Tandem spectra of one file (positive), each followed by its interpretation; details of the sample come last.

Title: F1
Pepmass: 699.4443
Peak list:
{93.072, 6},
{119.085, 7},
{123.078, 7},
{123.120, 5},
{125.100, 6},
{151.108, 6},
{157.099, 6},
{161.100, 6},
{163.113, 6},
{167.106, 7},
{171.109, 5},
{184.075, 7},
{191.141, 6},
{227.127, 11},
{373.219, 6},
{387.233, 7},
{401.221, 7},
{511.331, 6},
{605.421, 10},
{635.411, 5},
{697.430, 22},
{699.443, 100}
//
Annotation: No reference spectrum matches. No confident formula. Small ions: 151.108 C5H15N2O3+, 119.085 C9H11+. Elutes at 6.0 min.

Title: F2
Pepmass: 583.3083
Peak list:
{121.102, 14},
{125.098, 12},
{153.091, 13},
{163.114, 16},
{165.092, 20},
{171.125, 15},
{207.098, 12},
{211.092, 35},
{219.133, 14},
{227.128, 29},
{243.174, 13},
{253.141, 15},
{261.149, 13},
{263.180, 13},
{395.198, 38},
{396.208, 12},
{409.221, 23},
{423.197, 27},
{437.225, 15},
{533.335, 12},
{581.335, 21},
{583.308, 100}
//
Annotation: Composition C28H48NaO11+; not identified further. A better scan would help confirm this. Elutes at 5.0 min.

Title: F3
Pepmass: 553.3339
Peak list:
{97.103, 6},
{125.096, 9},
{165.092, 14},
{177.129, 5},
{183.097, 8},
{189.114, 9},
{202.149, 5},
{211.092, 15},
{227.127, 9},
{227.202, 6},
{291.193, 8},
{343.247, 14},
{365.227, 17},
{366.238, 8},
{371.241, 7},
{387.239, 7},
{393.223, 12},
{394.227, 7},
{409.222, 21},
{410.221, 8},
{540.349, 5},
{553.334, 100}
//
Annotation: Composition C28H50NaO9+; not identified further. This ion alone may not settle the call. Elutes at 6.3 min.

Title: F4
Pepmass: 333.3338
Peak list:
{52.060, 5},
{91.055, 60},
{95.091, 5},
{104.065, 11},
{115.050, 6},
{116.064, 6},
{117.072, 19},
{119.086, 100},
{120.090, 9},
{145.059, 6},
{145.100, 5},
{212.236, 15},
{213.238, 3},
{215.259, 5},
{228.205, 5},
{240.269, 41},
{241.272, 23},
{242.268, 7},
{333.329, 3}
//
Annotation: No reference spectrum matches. No confident formula. Small ions: 119.086 C9H11+, 115.050 C4H7N2O2+, 91.055 C7H7+. Elutes at 6.3 min.

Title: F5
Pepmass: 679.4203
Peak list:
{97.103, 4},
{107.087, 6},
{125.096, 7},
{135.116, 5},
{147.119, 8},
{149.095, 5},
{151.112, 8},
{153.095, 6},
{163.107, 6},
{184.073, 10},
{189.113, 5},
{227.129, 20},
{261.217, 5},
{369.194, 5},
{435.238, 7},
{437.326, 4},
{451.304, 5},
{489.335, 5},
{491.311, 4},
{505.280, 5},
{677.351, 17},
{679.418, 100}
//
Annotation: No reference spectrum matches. No confident formula. Small ions: 163.107 C6H15N2O3+, 151.112 C10H15O+, 125.096 C8H13O+. Elutes at 5.7 min.

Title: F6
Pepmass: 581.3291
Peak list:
{95.086, 12} C7H11+,
{109.101, 13} C8H13+,
{125.058, 16} C5H10NaO2+,
{131.075, 22},
{179.103, 10},
{189.113, 19} C9H17O4+,
{190.123, 11},
{195.122, 15} C8H19O5+,
{207.138, 12} C13H19O2+,
{211.095, 26} C9H16NaO4+,
{213.161, 16},
{227.127, 24} C12H19O4+,
{237.110, 12} C11H18NaO4+,
{247.131, 11} C13H20NaO3+,
{267.119, 11} C12H20NaO5+,
{393.222, 32} C20H34NaO6+ loss of C9H16O4,
{394.224, 15},
{437.210, 19},
{578.336, 18},
{579.347, 25},
{579.398, 15},
{581.327, 100} precursor
//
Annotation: Tentative composition C29H50NaO10+. Elutes at 6.4 min.

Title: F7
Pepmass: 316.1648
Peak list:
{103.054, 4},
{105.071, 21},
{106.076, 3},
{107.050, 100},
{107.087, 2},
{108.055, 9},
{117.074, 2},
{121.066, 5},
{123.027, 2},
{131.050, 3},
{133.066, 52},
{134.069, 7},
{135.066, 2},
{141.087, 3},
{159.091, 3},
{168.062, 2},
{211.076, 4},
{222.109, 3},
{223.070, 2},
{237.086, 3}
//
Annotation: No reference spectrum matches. No confident formula. Small ions: 107.050 C7H7O+, 105.071 C8H9+. Elutes at 3.2 min.

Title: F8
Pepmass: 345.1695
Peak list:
{85.030, 4},
{94.043, 4},
{99.045, 4},
{105.073, 6},
{122.036, 7},
{131.051, 8},
{135.078, 4},
{137.060, 34} C8H9O2+,
{138.031, 8},
{138.064, 5},
{139.075, 4} C8H11O2+,
{140.048, 17},
{142.027, 6},
{151.075, 7} C9H11O2+ loss of C11H14O3,
{153.058, 5},
{155.073, 4},
{159.080, 5} C11H11O+ loss of C9H14O4,
{163.074, 6},
{171.067, 8},
{175.077, 4},
{181.050, 100} C9H9O4+ loss of C11H16O,
{182.053, 19}
//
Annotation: C20H25O5+; most likely C20H24O5 as [M+H]+. No structure assigned. Elutes at 2.9 min.
Candidates for C20H24O5 [M+H]+, with the chance of each: 3,4-Divanillyltetrahydrofuran, COc1cc(CC2COCC2Cc2ccc(O)c(OC)c2)ccc1O 19%; none of these 81%

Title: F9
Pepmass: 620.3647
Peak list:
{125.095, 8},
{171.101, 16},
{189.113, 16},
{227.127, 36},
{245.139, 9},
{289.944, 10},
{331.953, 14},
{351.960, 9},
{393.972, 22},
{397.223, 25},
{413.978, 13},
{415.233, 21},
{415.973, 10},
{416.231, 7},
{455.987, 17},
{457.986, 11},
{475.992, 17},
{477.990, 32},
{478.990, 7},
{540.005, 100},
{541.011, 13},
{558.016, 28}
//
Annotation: Composition C30H54NO12+; not identified further. A better scan would help confirm this. Some main peaks are unassigned, so the spectrum may be mixed. Elutes at 5.3 min.

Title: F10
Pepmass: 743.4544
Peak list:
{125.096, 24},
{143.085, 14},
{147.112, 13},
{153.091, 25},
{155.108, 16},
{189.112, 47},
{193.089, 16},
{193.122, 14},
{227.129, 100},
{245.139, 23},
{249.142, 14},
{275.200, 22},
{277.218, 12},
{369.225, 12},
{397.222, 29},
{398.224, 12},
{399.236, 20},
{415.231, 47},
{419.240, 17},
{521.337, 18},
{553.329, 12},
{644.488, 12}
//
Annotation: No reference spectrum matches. No confident formula. Small ions: 155.108 C9H15O2+, 147.112 C6H15N2O2+, 143.085 C11H11+, 125.096 C8H13O+. Elutes at 5.9 min.

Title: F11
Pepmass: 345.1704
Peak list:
{93.072, 6},
{103.056, 12},
{109.065, 7} C7H9O+,
{110.040, 7},
{111.037, 7},
{117.072, 11},
{122.038, 14},
{123.045, 7} C7H7O2+,
{131.051, 13},
{133.065, 13} C9H9O+,
{135.083, 6},
{137.060, 100} C8H9O2+,
{138.066, 8},
{151.075, 10} C9H11O2+ loss of C11H14O3,
{163.071, 10},
{177.094, 9},
{181.050, 29} C9H9O4+ loss of C11H16O,
{213.117, 6},
{235.088, 7},
{237.088, 7},
{263.104, 6},
{275.161, 8}
//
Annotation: C20H25O5+; most likely C20H24O5 as [M+H]+. No structure assigned. Elutes at 2.9 min.
Candidates, with the chance of each: 3,4-Divanillyltetrahydrofuran, COc1cc(CC2COCC2Cc2ccc(O)c(OC)c2)ccc1O as [M+H]+ 11%; Secoisolariciresinol, COc1cc(CC(CO)C(CO)Cc2ccc(O)c(OC)c2)ccc1O as [M+H-H2O]+ 9%; none of these 80%

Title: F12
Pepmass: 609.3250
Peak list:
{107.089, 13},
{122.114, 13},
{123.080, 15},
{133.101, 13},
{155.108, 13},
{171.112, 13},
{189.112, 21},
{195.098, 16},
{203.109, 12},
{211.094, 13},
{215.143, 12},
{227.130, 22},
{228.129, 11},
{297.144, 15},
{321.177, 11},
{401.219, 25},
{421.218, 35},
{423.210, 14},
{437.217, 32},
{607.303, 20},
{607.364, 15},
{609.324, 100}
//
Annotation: Tentative composition C30H50NaO11+. This ion alone may not settle the call. Elutes at 5.6 min.

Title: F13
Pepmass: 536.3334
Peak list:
{86.094, 8},
{104.108, 19} C5H14NO+,
{107.086, 10} C8H11+,
{109.104, 6},
{125.098, 13},
{147.078, 8},
{153.090, 7} C9H13O2+,
{175.095, 7},
{184.073, 100} C5H15NO4P+,
{185.075, 10},
{189.112, 22} C9H17O4+,
{217.145, 9} C11H21O4+,
{227.127, 13} C12H19O4+,
{245.138, 15} C12H21O5+,
{355.216, 7},
{373.219, 10},
{374.222, 13},
{419.240, 8},
{518.321, 19},
{533.307, 9},
{533.358, 7},
{534.310, 9}
//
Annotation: [M+H]+ of C26H50NO8P; a weak lead is CCCCCC=CCC=CCCCCCCCC(=O)OCC(COP(=O)([O-])OCC[N+](C)(C)C)OO or something close to it. Likely class: Glycerophospholipids. Elutes at 4.8 min.
Candidates for C26H50NO8P [M+H]+, with the chance of each: CCCCCC=CCC=CCCCCCCCC(=O)OCC(COP(=O)([O-])OCC[N+](C)(C)C)OO 5%; CCCCCC=CCC=CCCCCCCCC(=O)C(OP(=O)([O-])OCC[N+](C)(C)C)C(CO)OO 5%; none of these 90%

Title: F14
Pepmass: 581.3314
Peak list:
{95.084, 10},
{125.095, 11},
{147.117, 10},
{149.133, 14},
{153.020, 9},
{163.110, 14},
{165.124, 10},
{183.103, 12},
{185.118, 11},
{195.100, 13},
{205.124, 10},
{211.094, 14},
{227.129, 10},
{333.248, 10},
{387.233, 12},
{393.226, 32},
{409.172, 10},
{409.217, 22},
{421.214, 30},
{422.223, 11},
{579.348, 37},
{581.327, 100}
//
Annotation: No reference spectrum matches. No confident formula. Small ions: 149.133 C11H17+, 147.117 C11H15+. Elutes at 5.5 min.

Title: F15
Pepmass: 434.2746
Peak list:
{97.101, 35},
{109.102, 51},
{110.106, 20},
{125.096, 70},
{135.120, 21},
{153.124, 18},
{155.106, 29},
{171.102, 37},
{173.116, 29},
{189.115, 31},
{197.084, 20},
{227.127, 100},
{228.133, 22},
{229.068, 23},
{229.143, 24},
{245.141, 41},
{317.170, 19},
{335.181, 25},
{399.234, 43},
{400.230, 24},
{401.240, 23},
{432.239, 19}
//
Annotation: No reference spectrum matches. No confident formula. Small ions: 171.102 C9H15O3+, 109.102 C8H13+, 97.101 C7H13+. Elutes at 4.7 min.

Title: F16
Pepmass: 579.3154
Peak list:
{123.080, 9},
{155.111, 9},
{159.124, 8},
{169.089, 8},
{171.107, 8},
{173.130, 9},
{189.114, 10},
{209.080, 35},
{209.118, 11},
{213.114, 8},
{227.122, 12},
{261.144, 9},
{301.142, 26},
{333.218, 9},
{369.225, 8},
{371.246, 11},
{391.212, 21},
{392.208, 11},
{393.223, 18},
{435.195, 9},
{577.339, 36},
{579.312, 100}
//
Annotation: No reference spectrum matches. No confident formula. Small ions: 159.124 C6H15N4O+. Elutes at 6.2 min.

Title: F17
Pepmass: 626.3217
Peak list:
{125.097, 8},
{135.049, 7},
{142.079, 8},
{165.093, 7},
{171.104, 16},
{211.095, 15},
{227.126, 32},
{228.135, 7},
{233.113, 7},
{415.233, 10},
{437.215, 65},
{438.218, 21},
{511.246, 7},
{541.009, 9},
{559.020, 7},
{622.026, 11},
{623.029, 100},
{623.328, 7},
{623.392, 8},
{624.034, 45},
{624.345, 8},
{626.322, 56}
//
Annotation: Tentative composition C30H50NaO12+. What was isolated is the M+1 isotope of that ion. Elutes at 5.3 min.

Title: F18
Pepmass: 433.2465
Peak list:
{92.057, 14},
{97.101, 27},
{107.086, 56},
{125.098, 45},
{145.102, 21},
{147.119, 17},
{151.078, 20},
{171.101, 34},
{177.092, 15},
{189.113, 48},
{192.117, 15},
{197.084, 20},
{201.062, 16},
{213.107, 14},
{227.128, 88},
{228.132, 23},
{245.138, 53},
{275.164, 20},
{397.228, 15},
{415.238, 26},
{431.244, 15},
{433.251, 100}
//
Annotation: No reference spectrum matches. Formula candidates: C19H37N4O5S+ (85% of fragment height). Neutral losses: H2O to 415.238. Small ions: 145.102 C11H13+, 107.086 C8H11+, 97.101 C7H13+. Elutes at 4.4 min.

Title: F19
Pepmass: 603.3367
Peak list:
{97.102, 22} C7H13+,
{107.086, 12} C8H11+,
{123.083, 11},
{125.097, 54} C8H13O+,
{153.091, 13} C9H13O2+,
{171.103, 33} C9H15O3+,
{189.113, 45} C9H17O4+,
{213.112, 16} C11H17O4+,
{227.129, 100} C12H19O4+,
{228.130, 20},
{245.137, 15},
{305.169, 12},
{377.224, 11},
{397.223, 61} C21H33O7+,
{398.225, 22},
{401.214, 17},
{415.229, 48},
{549.304, 14} C30H45O9+ loss of 3 H2O,
{567.316, 22} C30H47O10+ loss of 2 H2O,
{568.316, 11},
{585.327, 14} C30H49O11+ loss of H2O,
{601.368, 15}
//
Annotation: Tentative composition C30H51O12+. A better scan would help confirm this. Elutes at 5.3 min.

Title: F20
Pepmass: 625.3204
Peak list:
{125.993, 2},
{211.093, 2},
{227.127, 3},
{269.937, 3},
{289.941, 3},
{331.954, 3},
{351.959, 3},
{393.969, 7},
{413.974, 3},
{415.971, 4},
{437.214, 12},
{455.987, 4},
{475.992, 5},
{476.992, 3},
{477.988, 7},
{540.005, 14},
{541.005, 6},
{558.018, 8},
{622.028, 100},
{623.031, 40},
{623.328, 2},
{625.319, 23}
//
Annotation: Tentative composition C30H50NaO12+. A better scan would help confirm this. Some main peaks are unassigned, so the spectrum may be mixed. Elutes at 5.3 min.

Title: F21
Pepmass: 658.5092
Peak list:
{89.061, 37},
{117.091, 10} C6H13O2+,
{133.087, 100} C6H13O3+,
{163.114, 9},
{177.112, 43} C8H17O4+,
{178.117, 16},
{183.210, 13} C13H27+,
{189.112, 9} C9H17O4+,
{221.139, 14} C10H21O5+,
{227.128, 18} C12H19O4+,
{227.235, 10},
{265.163, 10} C12H25O6+,
{269.153, 9} C18H21O2+,
{271.263, 9} C17H35O2+,
{315.282, 9},
{415.232, 13},
{435.326, 9},
{459.277, 16} C20H43O11+ loss of C13H29N,
{460.282, 9},
{641.482, 18} C33H69O11+ loss of NH3,
{642.488, 14},
{658.509, 18} precursor
//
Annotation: [M+NH4]+ of C33H68O11; a weak lead is C13-Alcohol-10-ethoxylate, CCCCCCCCCCCCCOCCOCCOCCOCCOCCOCCOCCOCCOCCOCCO or something close to it. Elutes at 6.6 min.
Candidates for C33H68O11 [M+NH4]+, with the chance of each: C13-Alcohol-10-ethoxylate, CCCCCCCCCCCCCOCCOCCOCCOCCOCCOCCOCCOCCOCCOCCO 67%; CC(C)CCCCCCCCCCOCCOCCOCCOCCOCCOCCOCCOCCOCCOCCO 8%; CCCCCCCCCCCC(C)OCCOCCOCCOCCOCCOCCOCCOCCOCCOCCO 6%; none of these 19%

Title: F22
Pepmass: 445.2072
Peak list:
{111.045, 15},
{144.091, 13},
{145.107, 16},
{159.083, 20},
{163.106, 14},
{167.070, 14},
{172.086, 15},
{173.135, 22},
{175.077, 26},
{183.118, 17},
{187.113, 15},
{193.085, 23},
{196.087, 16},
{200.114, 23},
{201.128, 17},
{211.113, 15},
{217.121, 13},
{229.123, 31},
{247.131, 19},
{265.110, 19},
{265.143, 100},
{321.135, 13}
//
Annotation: Composition C21H33O10+; not identified further. A better scan would help confirm this. Elutes at 2.4 min.

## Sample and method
Species: Homo sapiens
MS platform: maXis
Method: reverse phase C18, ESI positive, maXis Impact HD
Extract: methanol 100%
Material: face skin swab
Time: lab visit
Side: Left
Clinical group: transplant recipients, chronic illness
Treatment: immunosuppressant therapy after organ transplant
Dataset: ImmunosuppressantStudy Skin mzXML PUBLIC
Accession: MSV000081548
